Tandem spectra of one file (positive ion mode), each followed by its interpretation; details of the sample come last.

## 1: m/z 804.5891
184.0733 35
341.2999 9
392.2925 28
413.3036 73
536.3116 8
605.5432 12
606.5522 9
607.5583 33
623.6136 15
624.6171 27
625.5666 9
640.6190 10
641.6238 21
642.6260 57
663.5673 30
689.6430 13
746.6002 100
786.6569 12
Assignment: Best ion formula, uncertain: C47H83NO7P+. Class: Glycerophospholipids. Retention 461 s.
Annotated peaks: 641.6238 C44H81O2+ loss of C3H2NO5P; 625.5666 C39H78O3P+ loss of C8H5NO4; 623.6136 C44H79O+ loss of C3H4NO6P; 536.3116 C29H47NO6P+; 392.2925 C20H43NO4P+; 184.0733 C5H15NO4P+

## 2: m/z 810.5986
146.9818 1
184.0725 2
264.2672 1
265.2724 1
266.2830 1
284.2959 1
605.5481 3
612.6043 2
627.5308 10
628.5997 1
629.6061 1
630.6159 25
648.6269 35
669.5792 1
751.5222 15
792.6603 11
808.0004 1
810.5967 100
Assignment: Tentatively the lipid PC 36:1 (C44H86NO8P, [M+Na]+). Another ion of the same compound would help confirm this. Retention 461 s.
Annotated peaks: 810.5967 precursor; 751.5222 C41H77NaO8P+ loss of C3H9N; 612.6043 C40H79NNaO+ loss of C4H7O7P; 146.9818 C2H5NaO4P+

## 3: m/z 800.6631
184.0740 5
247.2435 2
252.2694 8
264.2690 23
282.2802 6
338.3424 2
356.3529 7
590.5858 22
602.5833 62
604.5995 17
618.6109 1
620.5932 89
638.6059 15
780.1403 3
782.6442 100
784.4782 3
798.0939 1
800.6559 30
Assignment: Composition C46H90NO9+; not identified further. Class: Fatty Acyls. Retention 464 s.
Annotated peaks: 800.6559 precursor; 638.6059 C40H80NO4+ loss of C6H10O5; 620.5932 C44H76O+•; 604.5995 C44H76+•; 602.5833 C44H74+•; 590.5858 C39H76NO2+; 356.3529 C22H46NO2+; 282.2802 C18H36NO+; 264.2690 C18H34N+; 252.2694 C17H34N+

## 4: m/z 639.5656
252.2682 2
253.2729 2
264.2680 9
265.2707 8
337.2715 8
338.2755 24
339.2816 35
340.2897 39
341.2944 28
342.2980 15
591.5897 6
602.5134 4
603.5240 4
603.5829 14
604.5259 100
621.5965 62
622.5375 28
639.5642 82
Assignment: Best ion formula, uncertain: C38H75N2O5+. Another ion of the same compound would help confirm this. Retention 465 s.

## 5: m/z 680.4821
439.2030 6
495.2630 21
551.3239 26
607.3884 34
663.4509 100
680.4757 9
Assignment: [M+NH4]+ of C42H63O4P, probably Tris(2,4-di-tert-butylphenyl)phosphate, CC(C)(C)c1ccc(OP(=O)(Oc2ccc(C(C)(C)C)cc2C(C)(C)C)Oc2ccc(C(C)(C)C)cc2C(C)(C)C)c(C(C)(C)C)c1. Class: Organic phosphoric acids and derivatives. Retention 465 s.
Annotated peaks: 680.4757 precursor; 663.4509 C42H64O4P+ loss of NH3; 607.3884 C38H56O4P+ loss of C4H11N; 439.2030 C26H32O4P+
Candidates for C42H63O4P [M+NH4]+, with the chance of each: Tris(2,4-di-tert-butylphenyl)phosphate, CC(C)(C)c1ccc(OP(=O)(Oc2ccc(C(C)(C)C)cc2C(C)(C)C)Oc2ccc(C(C)(C)C)cc2C(C)(C)C)c(C(C)(C)C)c1 73%; something else 27%

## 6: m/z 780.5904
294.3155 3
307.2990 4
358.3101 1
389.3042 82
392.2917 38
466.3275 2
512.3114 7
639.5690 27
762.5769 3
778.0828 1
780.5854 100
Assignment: Tentatively the lipid PE O-40:5 (C45H82NO7P, [M+H]+). Retention 468 s.
Annotated peaks: 780.5854 precursor; 639.5690 C43H75O3+ loss of C2H8NO4P; 512.3114 C27H47NO6P+; 392.2917 C20H43NO4P+; 389.3042 C25H41O3+; 307.2990 C21H39O+

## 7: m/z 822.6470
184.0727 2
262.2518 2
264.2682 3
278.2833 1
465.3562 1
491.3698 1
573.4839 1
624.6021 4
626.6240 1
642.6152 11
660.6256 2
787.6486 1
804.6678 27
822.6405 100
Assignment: Best ion formula, uncertain: C46H89NNaO9+. Another ion of the same compound would help confirm this. Retention 469 s.

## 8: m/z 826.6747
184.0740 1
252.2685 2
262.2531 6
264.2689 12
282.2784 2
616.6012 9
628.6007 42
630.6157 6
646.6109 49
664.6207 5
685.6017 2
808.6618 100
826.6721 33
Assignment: Composition C48H92NO9+; not identified further. Retention 472 s.
Annotated peaks: 826.6721 precursor; 664.6207 C42H82NO4+ loss of C6H10O5; 646.6109 C42H80NO3+ loss of C6H12O6; 630.6157 C42H80NO2+ loss of C6H12O7; 616.6012 C41H78NO2+; 264.2689 C18H34N+; 262.2531 C18H32N+

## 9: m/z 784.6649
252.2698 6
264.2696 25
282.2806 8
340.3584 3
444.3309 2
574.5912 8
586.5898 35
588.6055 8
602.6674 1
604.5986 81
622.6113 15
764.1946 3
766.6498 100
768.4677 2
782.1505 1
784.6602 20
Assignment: Composition C46H90NO8+; not identified further. Class: Sphingolipids. Retention 475 s.
Annotated peaks: 784.6602 precursor; 622.6113 C40H80NO3+ loss of C6H10O5; 604.5986 C44H76+•; 588.6055 C40H78NO+ loss of C6H12O7; 586.5898 C40H76NO+ loss of C6H14O7; 574.5912 C39H76NO+; 282.2806 C18H36NO+; 264.2696 C18H34N+; 252.2698 C17H34N+

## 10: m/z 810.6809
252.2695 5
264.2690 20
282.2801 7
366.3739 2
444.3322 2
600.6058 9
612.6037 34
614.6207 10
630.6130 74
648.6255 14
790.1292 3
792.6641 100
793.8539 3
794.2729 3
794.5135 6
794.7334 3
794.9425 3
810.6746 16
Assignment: Composition C48H92NO8+; not identified further. Class: Sphingolipids. Retention 476 s.
Annotated peaks: 810.6746 precursor; 648.6255 C46H80O+•; 630.6130 C46H78+•; 614.6207 C42H80NO+ loss of C6H12O7; 600.6058 C41H78NO+; 282.2801 C18H36NO+; 264.2690 C18H34N+; 252.2695 C17H34N+

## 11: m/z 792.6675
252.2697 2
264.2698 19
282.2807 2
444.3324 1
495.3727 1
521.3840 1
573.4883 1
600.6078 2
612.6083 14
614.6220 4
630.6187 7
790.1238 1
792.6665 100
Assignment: Tentatively the lipid HexCer 42:2;O2 (C48H91NO8, [M+H-H2O]+). Retention 478 s.
Annotated peaks: 792.6665 precursor; 630.6187 C42H80NO2+ loss of C6H10O5; 614.6220 C42H80NO+ loss of C6H10O6; 612.6083 C42H78NO+ loss of C6H12O6; 600.6078 C41H78NO+ loss of C7H12O6; 521.3840 C31H53O6+; 282.2807 C18H36NO+; 264.2698 C18H34N+; 252.2697 C17H34N+

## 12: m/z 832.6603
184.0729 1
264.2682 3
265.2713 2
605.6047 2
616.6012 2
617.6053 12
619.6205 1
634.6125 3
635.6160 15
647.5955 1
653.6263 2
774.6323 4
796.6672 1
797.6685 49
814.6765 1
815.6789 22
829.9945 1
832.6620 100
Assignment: Best ion formula, uncertain: C48H91NNaO8+. Retention 482 s.

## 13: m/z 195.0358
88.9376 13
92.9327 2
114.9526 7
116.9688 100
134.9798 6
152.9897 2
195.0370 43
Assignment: Likely inorganic or metal-containing ion. Retention 483 s.

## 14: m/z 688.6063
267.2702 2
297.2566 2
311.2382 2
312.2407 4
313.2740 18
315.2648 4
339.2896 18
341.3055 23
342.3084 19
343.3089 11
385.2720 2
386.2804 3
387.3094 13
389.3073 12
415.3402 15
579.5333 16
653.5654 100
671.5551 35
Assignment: Best ion formula, uncertain: C40H82NO7+. This scan alone may not settle the call. Retention 484 s.

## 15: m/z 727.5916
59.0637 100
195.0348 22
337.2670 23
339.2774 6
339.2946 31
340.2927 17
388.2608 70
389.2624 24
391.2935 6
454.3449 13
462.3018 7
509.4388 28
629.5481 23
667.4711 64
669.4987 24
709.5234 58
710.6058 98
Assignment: Best ion formula, uncertain: C45H79N2O5+. Another ion of the same compound would help confirm this. Retention 484 s.

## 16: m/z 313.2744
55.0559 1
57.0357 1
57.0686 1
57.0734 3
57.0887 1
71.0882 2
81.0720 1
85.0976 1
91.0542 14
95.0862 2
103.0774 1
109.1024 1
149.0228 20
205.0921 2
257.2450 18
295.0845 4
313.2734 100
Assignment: Composition C19H37O3+; not identified further. May be an in-source fragment. Retention 485 s.

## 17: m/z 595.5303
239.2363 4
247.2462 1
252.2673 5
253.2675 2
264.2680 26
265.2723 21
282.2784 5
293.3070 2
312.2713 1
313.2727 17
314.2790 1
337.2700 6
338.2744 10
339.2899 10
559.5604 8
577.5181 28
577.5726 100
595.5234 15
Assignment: Best ion formula, uncertain: C37H71O5+. Much of the strong signal is not assigned to this ion. Retention 485 s.

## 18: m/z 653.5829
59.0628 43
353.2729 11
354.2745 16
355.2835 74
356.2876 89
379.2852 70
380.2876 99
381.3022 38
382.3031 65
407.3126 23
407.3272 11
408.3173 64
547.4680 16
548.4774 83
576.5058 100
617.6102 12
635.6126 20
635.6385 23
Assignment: Composition C39H77N2O5+; not identified further. Another ion of the same compound would help confirm this. Retention 486 s.

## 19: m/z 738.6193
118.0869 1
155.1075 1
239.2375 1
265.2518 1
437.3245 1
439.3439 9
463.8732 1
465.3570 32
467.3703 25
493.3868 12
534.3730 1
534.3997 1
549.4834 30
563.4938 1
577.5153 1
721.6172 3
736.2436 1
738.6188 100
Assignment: Tentative formulas, best first: C42H85NNaO7+ 0.11. Retention 486 s.

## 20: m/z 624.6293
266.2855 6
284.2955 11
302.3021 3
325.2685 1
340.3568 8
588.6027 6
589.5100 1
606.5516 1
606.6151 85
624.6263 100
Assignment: Composition C40H82NO3+; not identified further. This scan alone may not settle the call. Retention 488 s.

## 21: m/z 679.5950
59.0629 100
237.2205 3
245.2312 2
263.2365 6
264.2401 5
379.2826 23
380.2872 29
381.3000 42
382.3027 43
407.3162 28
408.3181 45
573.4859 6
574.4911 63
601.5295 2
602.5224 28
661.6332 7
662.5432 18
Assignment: Best ion formula, uncertain: C41H79N2O5+. Another ion of the same compound would help confirm this. Retention 488 s.

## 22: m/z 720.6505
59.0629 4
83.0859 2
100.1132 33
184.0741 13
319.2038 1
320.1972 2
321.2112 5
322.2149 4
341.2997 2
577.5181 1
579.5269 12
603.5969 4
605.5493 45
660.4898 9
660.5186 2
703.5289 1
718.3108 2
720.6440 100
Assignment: Small ions: 100.1132 C6H14N+. Tentative formulas, best first: C45H86NO5+ 0.38. Retention 489 s.

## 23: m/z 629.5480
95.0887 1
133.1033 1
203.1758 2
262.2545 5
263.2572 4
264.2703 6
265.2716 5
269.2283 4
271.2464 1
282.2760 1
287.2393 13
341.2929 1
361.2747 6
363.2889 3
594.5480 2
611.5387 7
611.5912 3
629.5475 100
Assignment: Composition C41H73O4+; not identified further. This scan alone may not settle the call. Retention 491 s.
Annotated peaks: 629.5475 precursor; 611.5387 C41H71O3+ loss of H2O; 363.2889 C23H39O3+; 361.2747 C23H37O3+; 287.2393 C20H31O+; 269.2283 C20H29+

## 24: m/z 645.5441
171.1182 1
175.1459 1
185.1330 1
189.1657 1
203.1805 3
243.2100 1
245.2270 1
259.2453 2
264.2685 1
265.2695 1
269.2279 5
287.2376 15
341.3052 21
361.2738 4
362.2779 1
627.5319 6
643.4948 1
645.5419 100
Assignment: Best ion formula, uncertain: C41H73O5+. Retention 491 s.
Annotated peaks: 645.5419 precursor; 627.5319 C41H71O4+ loss of H2O; 361.2738 C23H37O3+; 341.3052 C21H41O3+; 287.2376 C20H31O+; 269.2279 C20H29+; 245.2270 C18H29+; 203.1805 C15H23+; 189.1657 C14H21+; 185.1330 C14H17+

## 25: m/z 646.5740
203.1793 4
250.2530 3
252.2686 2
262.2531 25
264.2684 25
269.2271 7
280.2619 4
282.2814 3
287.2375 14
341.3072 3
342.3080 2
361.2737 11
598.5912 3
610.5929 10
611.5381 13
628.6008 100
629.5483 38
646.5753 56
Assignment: Composition C41H76NO4+; not identified further. Class: Glycerolipids. Retention 493 s.
Annotated peaks: 646.5753 precursor; 629.5483 C41H73O4+ loss of NH3; 611.5381 C41H71O3+ loss of H2O + NH3; 361.2737 C23H37O3+; 287.2375 C20H31O+; 269.2271 C20H29+; 264.2684 C18H34N+; 262.2531 C18H32N+

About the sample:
Sample origin: Mus musculus
Time: 36 weeks of age
Material: sciatic nerve
Genotype: ob/+ heterozygote
Treatment: high-fat diet (54% kcal lard)
Method: QTOF positive mode
Strain: BTBR
Title: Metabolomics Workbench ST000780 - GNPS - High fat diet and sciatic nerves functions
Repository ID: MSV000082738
